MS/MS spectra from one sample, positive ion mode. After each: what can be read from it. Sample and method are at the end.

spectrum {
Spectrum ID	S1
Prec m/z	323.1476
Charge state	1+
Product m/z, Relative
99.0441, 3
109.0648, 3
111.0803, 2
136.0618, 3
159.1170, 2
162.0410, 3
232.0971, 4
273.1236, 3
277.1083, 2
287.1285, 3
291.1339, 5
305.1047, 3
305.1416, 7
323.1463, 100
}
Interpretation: Likely formula C15H24O6 ([M+Na]+, ion C15H24NaO6+). Another ion of the same compound would help confirm this. Confidence 0.71. Elutes at 3.9 min.

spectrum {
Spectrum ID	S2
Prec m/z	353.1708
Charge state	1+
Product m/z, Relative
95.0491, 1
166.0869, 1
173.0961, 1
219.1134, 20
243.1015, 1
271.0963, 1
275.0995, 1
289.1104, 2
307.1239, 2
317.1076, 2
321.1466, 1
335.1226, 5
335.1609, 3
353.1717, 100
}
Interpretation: Ranked ion formulas (unconfirmed): C17H25N2O6+, score 0.82. If right, neutral C17H24N2O6, [M+H]+. Under C17H25N2O6+: fragment formulas: 335.1609 C17H23N2O5+, 243.1015 C15H15O3+, 219.1134 C12H15N2O2+. Precursor loses H2O to 335.1609. Elutes at 3.3 min.

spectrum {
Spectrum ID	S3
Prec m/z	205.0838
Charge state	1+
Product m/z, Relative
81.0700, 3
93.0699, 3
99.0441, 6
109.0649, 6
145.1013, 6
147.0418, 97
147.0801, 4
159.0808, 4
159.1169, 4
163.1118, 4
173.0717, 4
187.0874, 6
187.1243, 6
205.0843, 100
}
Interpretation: Main product ions: 147.0418 C7H8NaO2+, 109.0649 C7H9O+, 99.0441 C5H7O2+. Ion formula probably C10H14NaO3+. Confidence 0.73. Elutes at 2.9 min.
Structure candidates for C10H14O3 [M+Na]+, most likely first: 2,2,6-trimethyl-7,7a-dihydro-3aH-1,3-benzodioxol-4-one, CC1=CC(=O)C2OC(C)(C)OC2C1 (0.09); 2,2-dimethyl-4,4a,8,8a-tetrahydro-1,3-benzodioxin-5-one, CC1(C)OCC2C(=O)C=CCC2O1 (0.07); 5-[(4S)-2,2-dimethyl-1,3-dioxolan-4-yl]penta-2,4-dienal, CC1(C)OCC(C=CC=CC=O)O1 (0.06); 2,2,3a-trimethyl-4,7a-dihydro-1,3-benzodioxol-5-one, CC1(C)OC2C=CC(=O)CC2(C)O1 (0.04); 2,2,7a-trimethyl-3a,4-dihydro-1,3-benzodioxol-5-one, CC1(C)OC2CC(=O)C=CC2(C)O1 (0.03); something else (0.71)

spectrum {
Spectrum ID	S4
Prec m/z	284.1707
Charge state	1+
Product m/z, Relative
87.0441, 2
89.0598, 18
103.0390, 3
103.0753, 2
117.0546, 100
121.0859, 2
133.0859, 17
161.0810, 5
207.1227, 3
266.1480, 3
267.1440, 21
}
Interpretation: [M+NH4]+ of C11H22O7; best candidate, uncertain: COC(=O)COCCOCCOCCOCCO. Likely class: Carboxylic acids and derivatives. Confidence 0.69. Elutes at 3.4 min.
Structure candidates for C11H22O7 [M+NH4]+, most likely first: COC(=O)COCCOCCOCCOCCO (0.69); something else (0.31)

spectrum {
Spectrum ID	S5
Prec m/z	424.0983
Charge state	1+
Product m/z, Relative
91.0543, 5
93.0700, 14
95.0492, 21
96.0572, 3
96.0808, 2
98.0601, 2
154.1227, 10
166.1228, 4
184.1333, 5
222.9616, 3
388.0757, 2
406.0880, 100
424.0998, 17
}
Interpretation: Ranked ion formulas (unconfirmed): C13H24NNaO11P+, score 0.45. Precursor loses H2O to 406.0880. Small ions: 154.1227 C9H16NO+, 95.0492 C6H7O+, 93.0700 C7H9+, 91.0543 C7H7+. Elutes at 4.0 min.

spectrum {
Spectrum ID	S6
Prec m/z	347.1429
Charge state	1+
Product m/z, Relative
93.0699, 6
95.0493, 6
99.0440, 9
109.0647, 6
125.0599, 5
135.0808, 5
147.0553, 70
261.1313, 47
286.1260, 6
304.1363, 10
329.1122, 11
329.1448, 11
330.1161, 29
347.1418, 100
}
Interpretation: Ranked ion formulas (unconfirmed): C18H23N2O3S+, score 0.73; C12H24N2NaO8+, score 0.27. If right, neutral C18H22N2O3S, [M+H]+. Under C18H23N2O3S+: fragments: 330.1161 C18H20NO3S+, 304.1363 C17H22NO2S+, 261.1313 C16H21OS+, 147.0553 C8H7N2O+, 109.0647 C7H9O+, 99.0440 C5H7O2+. Precursor loses NH3 to 330.1161, HNCO to 304.1363. Elutes at 3.2 min.

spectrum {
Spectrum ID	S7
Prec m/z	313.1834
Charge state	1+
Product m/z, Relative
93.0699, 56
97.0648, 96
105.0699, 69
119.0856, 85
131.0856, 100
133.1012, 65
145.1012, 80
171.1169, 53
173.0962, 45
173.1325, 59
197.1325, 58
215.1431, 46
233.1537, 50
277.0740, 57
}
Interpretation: Ion formula probably C17H29O3S+. This spectrum alone may not be enough to confirm it. Confidence 0.55. Elutes at 3.8 min.
Structure candidates for C17H28O3S [M+H]+, most likely first: 4-undecylbenzenesulfonic acid, CCCCCCCCCCCc1ccc(S(=O)(=O)O)cc1 (0.39); something else (0.61)

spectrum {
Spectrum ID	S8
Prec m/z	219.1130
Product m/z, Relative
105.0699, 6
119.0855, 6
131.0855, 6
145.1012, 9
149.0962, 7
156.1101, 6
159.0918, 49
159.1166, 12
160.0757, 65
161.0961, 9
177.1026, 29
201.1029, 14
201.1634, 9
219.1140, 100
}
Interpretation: Fragment formulas: 160.0757 C10H10NO+, 159.0918 C10H11N2+. Tentatively N-Acetylserotonin, CC(=O)NCCc1c[nH]c2ccc(O)cc12 or a related isomer (C12H14N2O2, [M+H]+). Confidence 0.50. Elutes at 4.0 min.
Structure candidates for C12H14N2O2 [M+H]+, most likely first: N-Acetylserotonin, CC(=O)NCCc1c[nH]c2ccc(O)cc12 (0.09); N-[2-(2-oxo-1,3-dihydroindol-3-yl)ethyl]acetamide, CC(=O)NCCC1C(=O)Nc2ccccc21 (0.09); 1-acetyl-1,2,3,3a,8,8ahexahydropyrrolo[2,3-b]indol-3a-ol, CC(=O)N1CCC2(O)c3ccccc3NC12 (0.04); something else (0.78)

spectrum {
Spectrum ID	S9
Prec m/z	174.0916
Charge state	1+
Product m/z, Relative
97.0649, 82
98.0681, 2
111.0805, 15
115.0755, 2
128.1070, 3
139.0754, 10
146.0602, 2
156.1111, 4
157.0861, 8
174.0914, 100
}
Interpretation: Ion formula probably C11H12NO+. Confidence 0.79. Elutes at 3.0 min.

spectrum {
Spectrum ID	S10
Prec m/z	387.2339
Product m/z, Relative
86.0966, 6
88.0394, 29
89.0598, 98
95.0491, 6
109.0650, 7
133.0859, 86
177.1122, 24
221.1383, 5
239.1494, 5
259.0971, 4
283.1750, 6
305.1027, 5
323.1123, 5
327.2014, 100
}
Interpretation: Peaks explained: 327.2014 C14H31O8+, 89.0598 C4H9O2+. Likely formula C15H31NO9 ([M+NH4]+, ion C15H35N2O9+). Confidence 0.82. Elutes at 3.6 min.
Structure candidates for C15H31NO9 [M+NH4]+, most likely first: NC(=O)OCCOCCOCCOCCOCCOCCOCCO (in silico) (0.20); something else (0.80)

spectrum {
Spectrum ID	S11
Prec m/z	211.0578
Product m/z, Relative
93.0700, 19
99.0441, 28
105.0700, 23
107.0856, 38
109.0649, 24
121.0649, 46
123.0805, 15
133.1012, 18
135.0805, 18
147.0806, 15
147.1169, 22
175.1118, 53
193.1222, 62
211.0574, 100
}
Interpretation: Small ions: 109.0649 C7H9O+, 99.0441 C5H7O2+. Elutes at 3.1 min.

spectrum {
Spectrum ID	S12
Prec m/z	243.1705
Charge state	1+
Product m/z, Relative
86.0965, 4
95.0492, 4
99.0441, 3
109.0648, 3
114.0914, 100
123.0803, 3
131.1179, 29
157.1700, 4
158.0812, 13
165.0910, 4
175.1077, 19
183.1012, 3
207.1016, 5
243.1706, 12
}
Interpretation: Likely formula C12H22N2O3 ([M+H]+, ion C12H23N2O3+). Likely class: Carboxylic acids and derivatives. Confidence 0.84. Elutes at 3.5 min.

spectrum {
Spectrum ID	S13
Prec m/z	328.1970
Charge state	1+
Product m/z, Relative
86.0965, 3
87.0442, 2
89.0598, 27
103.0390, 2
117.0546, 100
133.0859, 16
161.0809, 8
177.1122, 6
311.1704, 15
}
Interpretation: Fragment formulas: 311.1704 C13H27O8+, 117.0546 C5H9O3+, 89.0598 C4H9O2+. Likely COC(=O)COCCOCCOCCOCCOCCO (C13H26O8, [M+NH4]+). Confidence 0.73. Elutes at 3.8 min.
Structure candidates for C13H26O8 [M+NH4]+, most likely first: COC(=O)COCCOCCOCCOCCOCCO (0.73); something else (0.27)

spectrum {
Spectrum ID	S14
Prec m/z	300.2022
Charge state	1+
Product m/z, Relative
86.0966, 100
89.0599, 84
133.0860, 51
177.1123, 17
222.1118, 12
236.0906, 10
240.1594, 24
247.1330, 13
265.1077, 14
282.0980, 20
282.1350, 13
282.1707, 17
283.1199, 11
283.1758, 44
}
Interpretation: Assigned ions: 283.1758 C12H27O7+, 89.0599 C4H9O2+. Ion formula probably C12H30NO7+. Confidence 0.87. Elutes at 3.0 min.

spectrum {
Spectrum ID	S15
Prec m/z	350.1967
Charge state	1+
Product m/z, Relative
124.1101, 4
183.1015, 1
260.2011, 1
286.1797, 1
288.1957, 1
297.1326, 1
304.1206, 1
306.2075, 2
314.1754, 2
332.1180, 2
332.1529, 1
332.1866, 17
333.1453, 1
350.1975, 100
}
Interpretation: Ion formula probably C19H28NO5+. This scan alone may not settle the call. Confidence 0.71. Elutes at 3.1 min.

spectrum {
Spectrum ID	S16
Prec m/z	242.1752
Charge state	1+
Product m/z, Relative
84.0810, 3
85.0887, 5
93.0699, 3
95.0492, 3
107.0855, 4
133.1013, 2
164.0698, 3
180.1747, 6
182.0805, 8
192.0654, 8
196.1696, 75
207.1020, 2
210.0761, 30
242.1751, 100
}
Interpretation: Fragment formulas: 196.1696 C12H22NO+, 180.1747 C12H22N+, 107.0855 C8H11+. Likely formula C13H23NO3 ([M+H]+, ion C13H24NO3+). Confidence 0.85. Elutes at 3.9 min.

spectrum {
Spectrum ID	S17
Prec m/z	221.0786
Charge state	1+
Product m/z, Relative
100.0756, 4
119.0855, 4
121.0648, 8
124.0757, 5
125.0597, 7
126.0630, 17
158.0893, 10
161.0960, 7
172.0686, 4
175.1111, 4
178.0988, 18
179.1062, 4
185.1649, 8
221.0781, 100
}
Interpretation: Small ions: 125.0597 C7H9O2+, 121.0648 C8H9O+, 119.0855 C9H11+, 100.0756 C5H10NO+. Elutes at 3.8 min.

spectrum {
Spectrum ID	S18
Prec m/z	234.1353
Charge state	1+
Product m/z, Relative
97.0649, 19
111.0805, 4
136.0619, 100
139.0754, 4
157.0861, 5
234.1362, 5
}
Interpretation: Assigned ions: 136.0619 C5H6N5+, 97.0649 C6H9O+. Likely formula C11H15N5O ([M+H]+, ion C11H16N5O+). Likely class: Imidazopyrimidines. Confidence 0.85. Elutes at 3.0 min.
Structure candidates for C11H15N5O [M+H]+, most likely first: N-(7H-purin-6-yl)hexanamide, CCCCCC(=O)Nc1ncnc2nc[nH]c12 (0.12); CC(C)CCC(=O)Nc1ncnc2nc[nH]c12 (in silico) (0.04); CC(C)C(C)C(=O)Nc1ncnc2[nH]cnc12 (in silico) (0.04); [(1R,3S)-3-(6-aminopurin-9-yl)cyclopentyl]methanol, Nc1ncnc2c1ncn2C1CCC(CO)C1 (0.03); something else (0.77)

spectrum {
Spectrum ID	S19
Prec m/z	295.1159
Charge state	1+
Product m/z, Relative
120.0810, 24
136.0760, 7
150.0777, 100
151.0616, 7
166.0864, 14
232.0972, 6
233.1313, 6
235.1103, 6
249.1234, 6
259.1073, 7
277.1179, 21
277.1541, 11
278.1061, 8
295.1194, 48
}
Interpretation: Small ions: 166.0864 C9H12NO2+, 151.0616 C6H7N4O+, 150.0777 C6H8N5+, 136.0760 C8H10NO+, 120.0810 C8H10N+. Possible markers: 120.0810 (phenylalanine immonium). Elutes at 3.1 min.

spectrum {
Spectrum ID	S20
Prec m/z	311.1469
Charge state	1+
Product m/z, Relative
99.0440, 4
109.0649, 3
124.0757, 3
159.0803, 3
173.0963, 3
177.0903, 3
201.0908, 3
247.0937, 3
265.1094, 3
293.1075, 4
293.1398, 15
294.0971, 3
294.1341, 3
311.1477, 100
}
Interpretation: Fragments: 109.0649 C7H9O+, 99.0440 C5H7O2+. Ion formula probably C14H24NaO6+. Confidence 0.60. Elutes at 3.3 min.

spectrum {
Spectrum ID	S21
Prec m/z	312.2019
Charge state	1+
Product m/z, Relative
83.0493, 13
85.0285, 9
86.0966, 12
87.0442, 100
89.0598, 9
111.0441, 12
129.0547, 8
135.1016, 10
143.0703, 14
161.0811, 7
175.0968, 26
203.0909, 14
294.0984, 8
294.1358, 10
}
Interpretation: Peaks explained: 143.0703 C7H11O3+, 87.0442 C4H7O2+. Likely formula C13H26O7 ([M+NH4]+, ion C13H30NO7+). Confidence 0.89. Elutes at 4.0 min.

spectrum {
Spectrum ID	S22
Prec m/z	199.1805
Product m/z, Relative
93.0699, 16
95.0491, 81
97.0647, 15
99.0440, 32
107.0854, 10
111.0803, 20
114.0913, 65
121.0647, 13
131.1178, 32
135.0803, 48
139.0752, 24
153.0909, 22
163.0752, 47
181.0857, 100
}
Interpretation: Ion formula probably C11H23N2O+. This spectrum alone may not be enough to confirm it. Much of the strong signal is not assigned to this ion. Elutes at 3.8 min.

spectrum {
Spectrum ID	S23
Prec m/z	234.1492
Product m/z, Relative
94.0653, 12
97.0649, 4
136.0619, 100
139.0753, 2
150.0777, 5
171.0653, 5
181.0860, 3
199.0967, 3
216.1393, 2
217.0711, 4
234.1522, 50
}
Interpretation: Composition C14H20NO2+; not identified further. This scan alone may not settle the call. Much of the strong signal is not assigned to this ion. Elutes at 3.0 min.

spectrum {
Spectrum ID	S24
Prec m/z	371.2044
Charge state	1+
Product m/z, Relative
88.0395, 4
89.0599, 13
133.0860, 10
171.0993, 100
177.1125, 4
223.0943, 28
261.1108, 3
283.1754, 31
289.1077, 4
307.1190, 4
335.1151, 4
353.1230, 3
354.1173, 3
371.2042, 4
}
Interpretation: Ranked ion formulas (unconfirmed): C17H32NaO7+, score 0.20. Small ions: 89.0599 C4H9O2+. Elutes at 3.2 min.

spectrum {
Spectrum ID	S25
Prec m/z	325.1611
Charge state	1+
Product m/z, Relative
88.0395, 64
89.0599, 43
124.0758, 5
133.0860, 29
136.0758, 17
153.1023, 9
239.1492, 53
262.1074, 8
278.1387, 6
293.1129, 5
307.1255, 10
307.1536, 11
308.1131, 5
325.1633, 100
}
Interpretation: Ranked ion formulas (unconfirmed): C12H25N2O8+, score 0.90. If right, neutral C12H24N2O8, [M+H]+. Under C12H25N2O8+: assigned ions: 239.1492 C10H23O6+, 136.0758 C8H10NO+, 89.0599 C4H9O2+, 88.0395 C3H6NO2+. Elutes at 3.1 min.

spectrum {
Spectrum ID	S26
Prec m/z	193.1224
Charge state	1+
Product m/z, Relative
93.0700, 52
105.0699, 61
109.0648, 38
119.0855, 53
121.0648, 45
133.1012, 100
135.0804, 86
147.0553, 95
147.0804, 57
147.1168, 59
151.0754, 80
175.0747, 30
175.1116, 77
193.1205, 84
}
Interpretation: Precursor loses H2O to 175.1116, C3H6 to 151.0754, CH2O2 to 147.1168, C2H6O to 147.0804. Small ions: 151.0754 C9H11O2+, 147.1168 C11H15+, 119.0855 C9H11+, 105.0699 C8H9+, 93.0700 C7H9+. Elutes at 3.9 min.

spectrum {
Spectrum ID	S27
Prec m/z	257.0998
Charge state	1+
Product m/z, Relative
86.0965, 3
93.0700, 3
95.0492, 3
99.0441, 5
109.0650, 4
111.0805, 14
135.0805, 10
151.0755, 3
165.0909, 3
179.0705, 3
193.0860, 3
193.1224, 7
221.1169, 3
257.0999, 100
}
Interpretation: Small ions: 111.0805 C7H11O+, 99.0441 C5H7O2+, 95.0492 C6H7O+, 93.0700 C7H9+, 86.0965 C5H12N+. Possible markers: 86.0965 (leucine or isoleucine immonium). Elutes at 3.1 min.

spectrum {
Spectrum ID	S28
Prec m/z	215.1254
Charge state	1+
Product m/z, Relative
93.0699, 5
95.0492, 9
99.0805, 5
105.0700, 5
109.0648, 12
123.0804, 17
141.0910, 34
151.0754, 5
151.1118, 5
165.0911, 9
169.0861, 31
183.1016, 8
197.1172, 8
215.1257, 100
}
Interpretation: Likely formula C9H20O4 ([M+Na]+, ion C9H20NaO4+). Another ion of the same compound would help confirm this. Confidence 0.80. Elutes at 3.2 min.

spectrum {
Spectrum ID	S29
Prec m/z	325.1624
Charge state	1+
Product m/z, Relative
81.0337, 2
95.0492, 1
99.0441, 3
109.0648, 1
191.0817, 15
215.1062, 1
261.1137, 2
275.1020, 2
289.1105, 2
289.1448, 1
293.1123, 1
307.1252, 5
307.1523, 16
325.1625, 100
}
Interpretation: Fragment formulas: 307.1523 C15H24NaO5+, 215.1062 C14H15O2+, 109.0648 C7H9O+, 99.0441 C5H7O2+, 95.0492 C6H7O+, 81.0337 C5H5O+. Ion formula probably C15H26NaO6+. Elutes at 3.8 min.

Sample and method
Source given for the study: environmental samples
Mass spectrometer: Q Exactive
Preparation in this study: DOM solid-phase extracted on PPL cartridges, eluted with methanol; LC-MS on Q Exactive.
Sample metadata: material: seawater dissolved organic matter (PPL extract); extract: PPL solid-phase extraction, methanol; setting: water depth 12 m
Dataset: DOM - Patagonia Fjord
